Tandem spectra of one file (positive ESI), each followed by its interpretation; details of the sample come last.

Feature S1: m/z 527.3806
{74.097, 35}[C4H12N+] {96.081, 8}[C6H10N+] {114.092, 100}[C6H12NO+] {154.135, 5}[C8H16N3+] {176.045, 6} {227.175, 10}
{228.160, 15}[C12H22NO3+] {245.187, 10}[C12H25N2O3+] {454.291, 20}[C23H40N3O6+ loss of C4H11N]
Assignment: C27H51N4O6+; most likely C27H50N4O6 as [M+H]+. No structure assigned. This scan alone may not settle the call. Estimated probability 0.70. Elutes at 297 s.

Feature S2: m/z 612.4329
{69.070, 8}[C5H9+] {74.097, 10}[C4H12N+] {96.081, 11}[C6H10N+] {114.092, 100}[C6H12NO+] {128.070, 10}[C6H10NO2+] {129.091, 7}[C7H13O2+]
{146.118, 11}[C7H16NO2+] {209.165, 13}[C12H21N2O+] {227.176, 9}[C12H23N2O2+] {228.159, 10}[C12H22NO3+] {242.175, 61}[C13H24NO3+] {259.202, 13}[C13H27N2O3+]
{355.259, 32} {372.285, 9} {468.343, 43} {485.371, 13}[C25H49N4O5+] {595.401, 7} {612.428, 7}[C31H58N5O7+ (precursor)]
Assignment: C31H58N5O7+; most likely C31H57N5O7 as [M+H]+. No structure assigned. Estimated probability 0.86. Elutes at 298 s.

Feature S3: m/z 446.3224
{57.071, 10}[C4H9+] {74.097, 100}[C4H12N+] {96.081, 6}[C6H10N+] {97.065, 5}[C6H9O+] {114.092, 85}[C6H12NO+] {114.882, 5}
{115.039, 9}[C5H7O3+] {129.091, 6}[C7H13O2+] {146.118, 12}[C7H16NO2+] {217.118, 39} {242.175, 48}[C13H24NO3+] {303.342, 6}
{341.207, 20} {373.234, 7}[C18H33N2O6+ loss of C4H11N]
Assignment: Tentative composition C22H44N3O6+. This ion alone may not settle the call. Estimated probability 0.81. Elutes at 301 s.

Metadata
Source given for the study: environmental samples
Instrument: Q Exactive
Study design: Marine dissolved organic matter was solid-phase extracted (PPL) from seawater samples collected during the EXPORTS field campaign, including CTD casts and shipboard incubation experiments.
Time: start (T0)
Depth: 5m
Method: LC-MS/MS positive mode, Q Exactive
Material: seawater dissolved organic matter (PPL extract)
Setting: shipboard incubation experiment
Study: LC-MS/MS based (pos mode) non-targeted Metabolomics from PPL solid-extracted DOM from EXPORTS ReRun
